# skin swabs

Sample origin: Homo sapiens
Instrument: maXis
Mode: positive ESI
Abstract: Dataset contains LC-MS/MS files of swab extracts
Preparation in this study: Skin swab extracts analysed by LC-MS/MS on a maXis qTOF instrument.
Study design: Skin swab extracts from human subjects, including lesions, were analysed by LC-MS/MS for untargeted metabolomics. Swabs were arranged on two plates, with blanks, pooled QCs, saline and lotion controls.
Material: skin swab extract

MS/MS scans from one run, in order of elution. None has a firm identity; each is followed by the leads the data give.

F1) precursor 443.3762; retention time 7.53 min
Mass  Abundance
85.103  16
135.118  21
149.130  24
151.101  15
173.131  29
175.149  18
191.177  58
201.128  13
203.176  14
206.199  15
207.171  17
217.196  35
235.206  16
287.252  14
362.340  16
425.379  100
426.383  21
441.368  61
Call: Tentative composition C30H49O2+. The selected precursor is its M+2 isotope peak.

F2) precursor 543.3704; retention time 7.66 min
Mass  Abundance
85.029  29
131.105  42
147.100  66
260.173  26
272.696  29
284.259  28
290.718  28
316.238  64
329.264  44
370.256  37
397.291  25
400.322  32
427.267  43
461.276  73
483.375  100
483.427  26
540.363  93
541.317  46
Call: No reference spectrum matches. No confident formula. By mass alone: 85.029 C4H5O2+.

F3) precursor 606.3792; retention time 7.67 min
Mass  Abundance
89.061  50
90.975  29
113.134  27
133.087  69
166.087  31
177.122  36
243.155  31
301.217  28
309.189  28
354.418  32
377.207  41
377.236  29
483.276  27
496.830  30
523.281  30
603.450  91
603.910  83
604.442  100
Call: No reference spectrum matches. No confident formula. By mass alone: 113.134 C8H17+, 89.061 C4H9O2+.

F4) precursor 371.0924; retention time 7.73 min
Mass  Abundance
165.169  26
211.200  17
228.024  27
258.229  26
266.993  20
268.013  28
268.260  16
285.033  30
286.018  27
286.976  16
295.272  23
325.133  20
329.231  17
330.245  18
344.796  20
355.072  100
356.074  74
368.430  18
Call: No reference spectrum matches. No confident formula.

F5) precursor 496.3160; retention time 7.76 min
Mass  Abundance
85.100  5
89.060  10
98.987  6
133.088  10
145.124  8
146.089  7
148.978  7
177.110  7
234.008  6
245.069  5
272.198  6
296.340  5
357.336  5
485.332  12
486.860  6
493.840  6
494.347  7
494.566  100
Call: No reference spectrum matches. No confident formula. By mass alone: 89.060 C4H9O2+, 85.100 C6H13+.

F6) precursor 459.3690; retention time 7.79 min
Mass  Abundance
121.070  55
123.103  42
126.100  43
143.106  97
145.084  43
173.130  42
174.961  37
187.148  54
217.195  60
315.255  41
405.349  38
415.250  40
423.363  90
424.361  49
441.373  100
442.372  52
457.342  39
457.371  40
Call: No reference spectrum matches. No confident formula.

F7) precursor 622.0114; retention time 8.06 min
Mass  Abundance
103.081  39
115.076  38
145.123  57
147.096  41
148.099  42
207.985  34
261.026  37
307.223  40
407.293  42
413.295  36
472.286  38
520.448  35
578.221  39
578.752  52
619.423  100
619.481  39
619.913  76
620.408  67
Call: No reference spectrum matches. No confident formula.

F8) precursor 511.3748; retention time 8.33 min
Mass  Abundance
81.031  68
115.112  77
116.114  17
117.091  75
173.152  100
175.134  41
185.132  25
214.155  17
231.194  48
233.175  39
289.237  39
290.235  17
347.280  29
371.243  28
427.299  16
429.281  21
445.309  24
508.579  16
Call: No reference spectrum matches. Ranked ion formulas (unconfirmed): C28H51N2O6+, score 0.39.
